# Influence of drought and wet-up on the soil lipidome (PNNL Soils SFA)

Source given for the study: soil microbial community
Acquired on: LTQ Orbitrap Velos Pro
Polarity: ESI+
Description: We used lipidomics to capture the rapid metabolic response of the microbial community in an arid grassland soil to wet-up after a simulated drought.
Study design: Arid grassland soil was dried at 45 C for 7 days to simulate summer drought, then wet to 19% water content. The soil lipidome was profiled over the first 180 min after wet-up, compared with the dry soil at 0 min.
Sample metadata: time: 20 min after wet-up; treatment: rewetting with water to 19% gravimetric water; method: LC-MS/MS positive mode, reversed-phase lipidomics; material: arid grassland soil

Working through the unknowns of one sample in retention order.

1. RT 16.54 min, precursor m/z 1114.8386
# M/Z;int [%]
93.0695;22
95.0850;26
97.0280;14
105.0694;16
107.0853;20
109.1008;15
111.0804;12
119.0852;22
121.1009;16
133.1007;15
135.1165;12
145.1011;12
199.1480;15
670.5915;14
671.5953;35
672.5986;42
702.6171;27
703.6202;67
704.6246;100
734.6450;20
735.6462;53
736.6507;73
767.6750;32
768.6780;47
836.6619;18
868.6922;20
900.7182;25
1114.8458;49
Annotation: By mass alone: 145.1011 C11H13+, 135.1165 C10H15+, 133.1007 C10H13+, 121.1009 C9H13+, 119.0852 C9H11+, 111.0804 C7H11O+, 109.1008 C8H13+, 107.0853 C8H11+, 105.0694 C8H9+, 97.0280 C5H5O2+, 95.0850 C7H11+, 93.0695 C7H9+.

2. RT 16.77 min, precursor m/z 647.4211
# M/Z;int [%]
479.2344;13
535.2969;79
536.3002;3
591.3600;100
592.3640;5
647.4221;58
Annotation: Losses from the precursor: C4H8 to 591.3600. Tentative formulas, best first: C41H60O4P+ (93% of fragment height).

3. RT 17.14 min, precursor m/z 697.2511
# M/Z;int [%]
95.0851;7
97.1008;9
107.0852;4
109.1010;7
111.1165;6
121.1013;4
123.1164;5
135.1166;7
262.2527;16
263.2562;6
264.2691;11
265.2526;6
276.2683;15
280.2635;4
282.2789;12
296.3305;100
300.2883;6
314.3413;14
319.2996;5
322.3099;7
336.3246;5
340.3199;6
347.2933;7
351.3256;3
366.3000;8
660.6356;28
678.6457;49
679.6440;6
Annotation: By mass alone: 135.1166 C10H15+, 111.1165 C8H15+, 109.1010 C8H13+, 97.1008 C7H13+, 95.0851 C7H11+.

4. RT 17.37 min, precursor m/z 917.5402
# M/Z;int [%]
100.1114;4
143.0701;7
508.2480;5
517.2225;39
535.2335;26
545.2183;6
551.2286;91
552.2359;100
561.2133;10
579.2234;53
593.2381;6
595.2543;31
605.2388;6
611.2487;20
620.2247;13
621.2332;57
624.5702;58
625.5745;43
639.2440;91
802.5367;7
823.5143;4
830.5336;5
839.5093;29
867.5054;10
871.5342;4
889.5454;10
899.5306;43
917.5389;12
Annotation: Losses from the precursor: H2O to 899.5306, CO to 889.5454. By mass alone: 143.0701 C7H11O3+.

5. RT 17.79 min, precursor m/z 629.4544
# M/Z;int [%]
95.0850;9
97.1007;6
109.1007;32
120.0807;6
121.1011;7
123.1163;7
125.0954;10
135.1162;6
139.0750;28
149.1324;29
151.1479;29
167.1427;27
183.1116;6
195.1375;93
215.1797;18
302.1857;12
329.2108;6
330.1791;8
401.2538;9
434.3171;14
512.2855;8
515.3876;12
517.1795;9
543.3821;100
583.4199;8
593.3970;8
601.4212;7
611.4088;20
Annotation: Tentative formulas, best first: C42H61O4+ (76% of fragment height). If right, neutral C42H60O4, [M+H]+. If C42H61O4+: main product ions: 601.4212 C40H57O4+, 543.3821 C37H51O3+, 515.3876 C36H51O2+, 329.2108 C21H29O3+, 215.1797 C16H23+, 195.1375 C12H19O2+, 167.1427 C11H19O+, 151.1479 C11H19+, 149.1324 C11H17+, 139.0750 C8H11O2+, 135.1162 C10H15+, 125.0954 C8H13O+, 123.1163 C9H15+, 121.1011 C9H13+, 109.1007 C8H13+, 97.1007 C7H13+, 95.0850 C7H11+.

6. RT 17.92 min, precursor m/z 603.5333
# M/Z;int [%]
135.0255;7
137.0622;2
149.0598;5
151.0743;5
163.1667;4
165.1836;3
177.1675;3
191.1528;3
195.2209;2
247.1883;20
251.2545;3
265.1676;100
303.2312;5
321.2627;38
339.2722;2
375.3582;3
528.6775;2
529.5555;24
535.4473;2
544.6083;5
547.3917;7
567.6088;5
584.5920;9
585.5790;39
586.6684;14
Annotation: Ion formula C39H71O4+; adduct and structure open. This scan alone may not settle the call. Some main peaks are unassigned, so the spectrum may be mixed.

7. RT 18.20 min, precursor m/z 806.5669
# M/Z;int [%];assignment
184.0154;100;C7H7NO3P+
704.6241;3;
746.5956;3;
747.5978;2;
761.8105;2;
770.7165;3;
771.7504;2;
788.0697;4;
788.8027;32;
789.6467;4;
Annotation: A weak lead: PC 38:6, C46H80NO8P, [M+H]+. This scan alone may not settle the call. Estimated probability 0.66.

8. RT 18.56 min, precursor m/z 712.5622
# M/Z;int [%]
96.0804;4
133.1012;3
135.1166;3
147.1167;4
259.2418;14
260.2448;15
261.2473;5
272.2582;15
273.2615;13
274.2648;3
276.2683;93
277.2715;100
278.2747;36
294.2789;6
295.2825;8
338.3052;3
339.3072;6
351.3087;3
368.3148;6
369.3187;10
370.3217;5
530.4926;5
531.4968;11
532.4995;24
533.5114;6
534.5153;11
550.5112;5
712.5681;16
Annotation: Tentative composition C41H76NO8+. The selected precursor is its M+2 isotope peak. Estimated probability 0.80.

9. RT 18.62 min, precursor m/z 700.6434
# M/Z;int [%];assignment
95.0851;3;
109.1009;3;
123.1166;2;
184.0731;3;
252.2684;7;C17H34N+
264.2680;29;C18H34N+
265.2522;15;C18H33O+
270.2794;2;
282.2787;81;C18H36NO+
300.2892;38;C18H38NO2+
318.2997;5;C18H40NO3+
382.3669;2;
388.2877;2;
406.3672;2;
424.3779;8;
476.3579;3;
616.6024;3;
628.6021;6;C42H78NO2+ (loss of H8O4)
646.6130;31;C42H80NO3+ (loss of 3 H2O)
664.6230;100;C42H82NO4+ (loss of 2 H2O)
682.6268;18;
Annotation: Ion C42H86NO6+, likely [M+H]+ of C42H85NO6; structure open. Likely class: Sphingolipids. Estimated probability 0.99.

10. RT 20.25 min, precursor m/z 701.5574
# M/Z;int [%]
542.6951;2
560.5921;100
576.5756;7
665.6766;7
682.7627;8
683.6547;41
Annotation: Ion formula C39H78N2O6P+; adduct and structure open. This scan alone may not settle the call.

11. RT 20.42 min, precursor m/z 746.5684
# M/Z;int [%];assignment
184.0394;100;C11H6NO2+
185.0684;4;
206.0230;5;
285.2433;22;C20H31N+•
339.3200;23;
406.4398;3;
549.5933;22;C38H77O+
567.6442;10;
577.5744;6;
584.7592;3;
591.6132;3;
659.6808;2;
727.7092;3;
728.8068;7;
Annotation: Tentative composition C41H81NO8P+. Likely class: Glycerophospholipids. Estimated probability 0.57.

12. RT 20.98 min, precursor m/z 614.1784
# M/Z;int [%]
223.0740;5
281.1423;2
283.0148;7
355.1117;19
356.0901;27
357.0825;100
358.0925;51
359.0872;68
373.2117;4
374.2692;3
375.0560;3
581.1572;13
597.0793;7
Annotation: Tentative formulas, best first: C29H32N3O10S+ (91% of fragment height).

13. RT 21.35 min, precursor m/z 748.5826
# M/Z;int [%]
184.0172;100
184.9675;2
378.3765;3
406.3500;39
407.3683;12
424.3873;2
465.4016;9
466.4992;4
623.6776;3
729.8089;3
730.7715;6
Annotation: Ion formula C41H83NO8P+; adduct and structure open. This scan alone may not settle the call.

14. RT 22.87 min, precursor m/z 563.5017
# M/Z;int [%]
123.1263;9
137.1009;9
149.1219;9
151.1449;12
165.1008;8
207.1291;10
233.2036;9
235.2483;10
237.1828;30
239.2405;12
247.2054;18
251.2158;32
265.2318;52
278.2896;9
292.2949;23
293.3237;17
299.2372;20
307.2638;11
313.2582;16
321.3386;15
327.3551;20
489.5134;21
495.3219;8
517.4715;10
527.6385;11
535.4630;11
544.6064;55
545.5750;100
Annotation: Ion formula C36H67O4+; adduct and structure open. This scan alone may not settle the call.

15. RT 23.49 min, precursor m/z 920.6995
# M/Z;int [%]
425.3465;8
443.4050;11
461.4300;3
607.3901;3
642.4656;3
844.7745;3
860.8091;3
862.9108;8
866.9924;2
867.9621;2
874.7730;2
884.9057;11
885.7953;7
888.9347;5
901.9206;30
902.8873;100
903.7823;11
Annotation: Tentative composition C50H98NO13+. This scan alone may not settle the call. Some main peaks are unassigned, so the spectrum may be mixed.

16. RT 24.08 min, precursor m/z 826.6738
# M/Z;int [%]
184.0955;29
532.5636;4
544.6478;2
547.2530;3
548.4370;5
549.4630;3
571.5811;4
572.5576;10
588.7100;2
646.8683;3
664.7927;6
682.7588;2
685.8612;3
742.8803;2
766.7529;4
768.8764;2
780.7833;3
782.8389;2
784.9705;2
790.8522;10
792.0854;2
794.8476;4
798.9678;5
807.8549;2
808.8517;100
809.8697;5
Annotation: Tentative composition C48H92NO9+.

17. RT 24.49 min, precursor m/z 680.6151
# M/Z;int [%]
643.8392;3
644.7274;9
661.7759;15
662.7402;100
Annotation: Likely inorganic or metal-containing ion. Estimated probability 0.80.

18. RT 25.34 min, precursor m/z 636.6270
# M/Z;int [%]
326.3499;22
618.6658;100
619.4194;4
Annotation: Tentative composition C41H82NO3+. Some main peaks are unassigned, so the spectrum may be mixed.

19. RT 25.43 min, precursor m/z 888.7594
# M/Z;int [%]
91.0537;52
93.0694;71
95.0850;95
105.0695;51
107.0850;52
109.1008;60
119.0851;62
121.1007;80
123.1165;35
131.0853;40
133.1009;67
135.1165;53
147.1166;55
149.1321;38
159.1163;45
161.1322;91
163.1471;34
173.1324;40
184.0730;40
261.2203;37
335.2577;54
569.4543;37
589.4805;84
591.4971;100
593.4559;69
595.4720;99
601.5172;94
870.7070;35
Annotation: By mass alone: 173.1324 C13H17+, 163.1471 C12H19+, 161.1322 C12H17+, 159.1163 C12H15+, 149.1321 C11H17+, 147.1166 C11H15+, 135.1165 C10H15+, 133.1009 C10H13+, 131.0853 C10H11+, 123.1165 C9H15+, 121.1007 C9H13+, 119.0851 C9H11+, 109.1008 C8H13+, 107.0850 C8H11+, 105.0695 C8H9+, 95.0850 C7H11+, 93.0694 C7H9+, 91.0537 C7H7+. Commonly read as 91.0537 (benzyl or tropylium), though other structures fit.
